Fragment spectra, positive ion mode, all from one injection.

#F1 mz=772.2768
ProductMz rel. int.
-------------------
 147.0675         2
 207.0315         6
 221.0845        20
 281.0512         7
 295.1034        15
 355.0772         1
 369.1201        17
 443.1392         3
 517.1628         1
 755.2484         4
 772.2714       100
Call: Likely siloxane background ion. Estimated probability 0.95. Retention time: 544 s.

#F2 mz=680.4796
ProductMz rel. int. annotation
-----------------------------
 439.2026         6 C26H32O4P+
 495.2654        19 C30H40O4P+
 551.3279        26 C34H48O4P+
 607.3908        40 C38H56O4P+
 663.4523       100 C42H64O4P+
 680.4808        13 precursor
Call: Likely Tris(2,4-di-tert-butylphenyl)phosphate, CC(C)(C)c1ccc(OP(=O)(Oc2ccc(C(C)(C)C)cc2C(C)(C)C)Oc2ccc(C(C)(C)C)cc2C(C)(C)C)c(C(C)(C)C)c1 (C42H63O4P, [M+NH4]+). Likely class: Organic phosphoric acids and derivatives. Estimated probability 0.73. Retention time: 454 s.
Possible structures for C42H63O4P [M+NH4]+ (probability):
  Tris(2,4-di-tert-butylphenyl)phosphate, CC(C)(C)c1ccc(OP(=O)(Oc2ccc(C(C)(C)C)cc2C(C)(C)C)Oc2ccc(C(C)(C)C)cc2C(C)(C)C)c(C(C)(C)C)c1, p=0.73
  tris(3,5-ditert-butylphenyl) phosphate, CC(C)(C)c1cc(OP(=O)(Oc2cc(C(C)(C)C)cc(C(C)(C)C)c2)Oc2cc(C(C)(C)C)cc(C(C)(C)C)c2)cc(C(C)(C)C)c1, p=0.04
  other, p=0.23

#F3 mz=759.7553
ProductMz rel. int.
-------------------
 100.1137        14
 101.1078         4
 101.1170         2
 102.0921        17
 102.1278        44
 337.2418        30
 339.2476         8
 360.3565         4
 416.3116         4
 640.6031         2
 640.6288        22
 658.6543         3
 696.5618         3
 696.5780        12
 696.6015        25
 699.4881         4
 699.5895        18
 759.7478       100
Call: Fragments with one fitting formula: 102.1278 C6H16N+, 102.0921 C5H12NO+, 101.1078 C5H13N2+. Retention time: 555 s.

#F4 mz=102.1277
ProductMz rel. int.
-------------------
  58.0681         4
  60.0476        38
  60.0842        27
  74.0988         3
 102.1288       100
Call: Ion formula probably C6H16N+. Retention time: 468 s.

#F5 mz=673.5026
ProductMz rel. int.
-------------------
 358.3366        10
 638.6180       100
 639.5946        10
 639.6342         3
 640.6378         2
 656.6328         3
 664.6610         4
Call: Likely inorganic or metal-containing ion. Estimated probability 0.80. Retention time: 555 s.

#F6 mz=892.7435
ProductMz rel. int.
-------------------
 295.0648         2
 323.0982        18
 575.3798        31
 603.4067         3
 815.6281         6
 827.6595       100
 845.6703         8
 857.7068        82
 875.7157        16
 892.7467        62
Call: Precursor loses NH3 to 875.7157, H2O + NH3 to 857.7068. Retention time: 641 s.

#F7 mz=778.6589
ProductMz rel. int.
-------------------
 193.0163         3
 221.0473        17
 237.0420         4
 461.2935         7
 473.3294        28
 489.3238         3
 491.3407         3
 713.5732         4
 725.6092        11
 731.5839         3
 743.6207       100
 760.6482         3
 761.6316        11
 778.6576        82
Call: Precursor loses NH3 to 761.6316, H2O + NH3 to 743.6207. Retention time: 583 s.

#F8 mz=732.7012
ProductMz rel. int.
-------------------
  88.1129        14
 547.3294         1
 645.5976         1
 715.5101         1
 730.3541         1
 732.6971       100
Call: Candidate ion formulas, none certain: C51H90NO+, score 0.50. Fragments with one fitting formula: 88.1129 C5H14N+. Retention time: 549 s.

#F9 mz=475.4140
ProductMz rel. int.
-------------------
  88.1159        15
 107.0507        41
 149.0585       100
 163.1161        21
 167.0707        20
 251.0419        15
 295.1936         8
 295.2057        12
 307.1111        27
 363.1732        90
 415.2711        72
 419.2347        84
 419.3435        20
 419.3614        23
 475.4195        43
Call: The ion is C31H55O3+. This scan alone may not settle the call. Retention time: 490 s.

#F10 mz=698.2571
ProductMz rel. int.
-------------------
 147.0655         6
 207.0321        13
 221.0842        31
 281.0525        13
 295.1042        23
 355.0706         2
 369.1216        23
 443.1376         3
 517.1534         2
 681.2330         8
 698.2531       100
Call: Likely siloxane background ion. Estimated probability 0.95. Retention time: 517 s.

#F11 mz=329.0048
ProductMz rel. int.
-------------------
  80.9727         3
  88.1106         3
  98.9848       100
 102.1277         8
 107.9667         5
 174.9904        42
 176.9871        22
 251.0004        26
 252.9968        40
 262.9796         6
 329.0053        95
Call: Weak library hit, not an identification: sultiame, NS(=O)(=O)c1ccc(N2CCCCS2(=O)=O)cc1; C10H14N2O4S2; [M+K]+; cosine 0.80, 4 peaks. Fragments with one fitting formula: 102.1277 C6H16N+. Retention time: 673 s.

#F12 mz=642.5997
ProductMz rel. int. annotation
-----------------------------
 341.3057        52 C21H41O3+
 607.5654       100 C39H75O4+
 625.5824         4
 642.6014        24 precursor
Call: Ion formula probably C39H80NO5+. Retention time: 529 s.

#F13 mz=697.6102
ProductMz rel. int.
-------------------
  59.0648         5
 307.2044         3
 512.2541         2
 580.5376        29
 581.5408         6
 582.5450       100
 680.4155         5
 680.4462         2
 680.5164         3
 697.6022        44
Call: Likely inorganic or metal-containing ion. Estimated probability 0.80. Retention time: 522 s.

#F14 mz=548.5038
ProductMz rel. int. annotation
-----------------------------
 107.0497        19  C7H7O+
 149.0595        43 C9H9O2+
 163.1118         7 C11H15O+
 167.0702        22 C9H11O3+
 205.1224         4
 219.1742         4
 419.3515        94 C27H47O3+
 475.4144       100 C31H55O3+
 531.4769        14 C35H63O3+
 548.5032        77 precursor
Call: Likely Irganox 1076, CCCCCCCCCCCCCCCCCCOC(=O)CCc1cc(C(C)(C)C)c(O)c(C(C)(C)C)c1 or a close isomer (C35H62O3, [M+NH4]+). Likely class: Fatty Acyls. Estimated probability 0.87. Retention time: 486 s.
Possible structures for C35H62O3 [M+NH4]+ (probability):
  Irganox 1076, CCCCCCCCCCCCCCCCCCOC(=O)CCc1cc(C(C)(C)C)c(O)c(C(C)(C)C)c1, p=0.39
  octadecyl 3-(2,3-ditert-butyl-4-hydroxyphenyl)propanoate, CCCCCCCCCCCCCCCCCCOC(=O)CCc1ccc(O)c(C(C)(C)C)c1C(C)(C)C, p=0.03
  other, p=0.58

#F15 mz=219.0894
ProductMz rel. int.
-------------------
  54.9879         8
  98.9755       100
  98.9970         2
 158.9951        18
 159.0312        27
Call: Likely metal adduct ion. Estimated probability 0.71. Retention time: 471 s.

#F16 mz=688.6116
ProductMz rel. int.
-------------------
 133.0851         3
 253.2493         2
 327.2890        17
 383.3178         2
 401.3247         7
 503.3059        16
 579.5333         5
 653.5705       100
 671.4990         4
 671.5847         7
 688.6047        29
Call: Candidate ion formulas, none certain: C40H82NO7+, score 0.32. Retention time: 475 s.

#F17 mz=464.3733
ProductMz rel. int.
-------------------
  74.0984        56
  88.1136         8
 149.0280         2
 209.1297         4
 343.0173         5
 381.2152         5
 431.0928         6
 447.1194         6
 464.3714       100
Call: Ion formula probably C28H50NO4+. This scan alone may not settle the call. Retention time: 449 s.

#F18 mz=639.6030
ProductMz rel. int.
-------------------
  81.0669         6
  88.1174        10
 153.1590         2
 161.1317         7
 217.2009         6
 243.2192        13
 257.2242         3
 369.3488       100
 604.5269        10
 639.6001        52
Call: Candidate ion formulas, none certain: C39H79N2O4+, score 0.42. Retention time: 668 s.

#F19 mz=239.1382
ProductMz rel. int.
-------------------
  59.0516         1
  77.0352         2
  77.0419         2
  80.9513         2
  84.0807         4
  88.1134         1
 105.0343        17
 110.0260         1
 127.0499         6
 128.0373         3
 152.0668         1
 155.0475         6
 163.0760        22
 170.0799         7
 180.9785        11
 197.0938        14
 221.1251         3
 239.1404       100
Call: Fragments with one fitting formula: 127.0499 C5H7N2O2+, 84.0807 C5H10N+. Commonly read as 84.0807 (lysine or pipecolate immonium), though other structures fit. Retention time: 478 s.

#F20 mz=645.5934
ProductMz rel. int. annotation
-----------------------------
  57.0723         4
  71.0868         4
  85.1024         4  C6H13+
  98.9851        14  H4O4P+
  99.1180         2  C7H15+
 113.1328         3  C8H17+
 127.1453         2
 133.0863         2
 183.2103        10 C13H27+
 281.1884        19 C13H30O4P+
 459.2853         4
 460.2820         7
 463.3878        24
 525.2085         1
 543.5310         1
 558.3392         1
 628.4468         2
 645.5921       100 precursor
Call: C39H82O4P+; most likely C39H81O4P as [M+H]+. No structure assigned. Likely class: Organic phosphoric acids and derivatives. This scan alone may not settle the call. Estimated probability 0.91. Retention time: 547 s.
Possible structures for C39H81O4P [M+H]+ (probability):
  tritridecyl phosphate, CCCCCCCCCCCCCOP(=O)(OCCCCCCCCCCCCC)OCCCCCCCCCCCCC, p=0.11
  tris(11-methyldodecyl) phosphate, CC(C)CCCCCCCCCCOP(=O)(OCCCCCCCCCCC(C)C)OCCCCCCCCCCC(C)C, p=0.10
  tris(10,10-dimethylundecyl) phosphate, CC(C)(C)CCCCCCCCCOP(=O)(OCCCCCCCCCC(C)(C)C)OCCCCCCCCCC(C)(C)C, p=0.10
  tris(2,3,3-trimethyldecan-2-yl) phosphate, CCCCCCCC(C)(C)C(C)(C)OP(=O)(OC(C)(C)C(C)(C)CCCCCCC)OC(C)(C)C(C)(C)CCCCCCC, p=0.03
  other, p=0.66

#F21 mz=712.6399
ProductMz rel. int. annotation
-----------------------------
 183.1729         1
 411.3478         7 C25H47O4+
 439.3787        29 C27H51O4+
 467.4102        32 C29H55O4+
 495.4412        59 C31H59O4+
 523.4729         9 C33H63O4+
 551.5057         2
 712.6430       100 precursor
Call: Ion formula probably C43H86NO6+. Retention time: 567 s.

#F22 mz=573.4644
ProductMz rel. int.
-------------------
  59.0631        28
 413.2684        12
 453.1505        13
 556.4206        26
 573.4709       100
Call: The ion is C35H66KO3+. Another ion of the same compound would help confirm this. Retention time: 466 s.

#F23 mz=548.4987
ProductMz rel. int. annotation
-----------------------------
  88.1138         8
 102.1283         8
 107.0490        20  C7H7O+
 121.0622         3
 149.0600        49 C9H9O2+
 163.1120        12 C11H15O+
 167.0706        28 C9H11O3+
 205.1169         2
 219.1738         7 C15H23O+
 317.1019         3
 419.3526       100 C27H47O3+
 471.2354         4
 475.4145        96 C31H55O3+
 489.2511         5
 531.4178         3
 531.4734        17
 548.5049        86 precursor
Call: Likely Irganox 1076, CCCCCCCCCCCCCCCCCCOC(=O)CCc1cc(C(C)(C)C)c(O)c(C(C)(C)C)c1 or a close isomer (C35H62O3, [M+NH4]+). Likely class: Fatty Acyls. Estimated probability 0.87. Retention time: 667 s.
Possible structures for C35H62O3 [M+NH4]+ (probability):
  Irganox 1076, CCCCCCCCCCCCCCCCCCOC(=O)CCc1cc(C(C)(C)C)c(O)c(C(C)(C)C)c1, p=0.45
  octadecyl 3-(2,3-ditert-butyl-4-hydroxyphenyl)propanoate, CCCCCCCCCCCCCCCCCCOC(=O)CCc1ccc(O)c(C(C)(C)C)c1C(C)(C)C, p=0.03
  other, p=0.52

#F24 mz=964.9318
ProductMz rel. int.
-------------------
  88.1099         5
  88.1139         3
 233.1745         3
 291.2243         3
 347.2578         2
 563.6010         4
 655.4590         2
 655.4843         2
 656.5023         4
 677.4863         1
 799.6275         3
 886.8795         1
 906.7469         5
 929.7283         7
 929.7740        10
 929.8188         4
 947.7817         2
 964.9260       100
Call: Ion formula probably C61H122NO6+. This scan alone may not settle the call. Retention time: 669 s.

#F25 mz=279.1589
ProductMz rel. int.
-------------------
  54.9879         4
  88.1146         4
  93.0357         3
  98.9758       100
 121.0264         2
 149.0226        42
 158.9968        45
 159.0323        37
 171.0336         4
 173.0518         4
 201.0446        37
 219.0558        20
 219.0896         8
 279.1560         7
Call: Likely calcium adduct ion: CaC10H27N2O4+. Estimated probability 0.73. Retention time: 450 s.

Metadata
Material: lipid standards
Method: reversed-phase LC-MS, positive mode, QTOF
Run type: standard
Dataset: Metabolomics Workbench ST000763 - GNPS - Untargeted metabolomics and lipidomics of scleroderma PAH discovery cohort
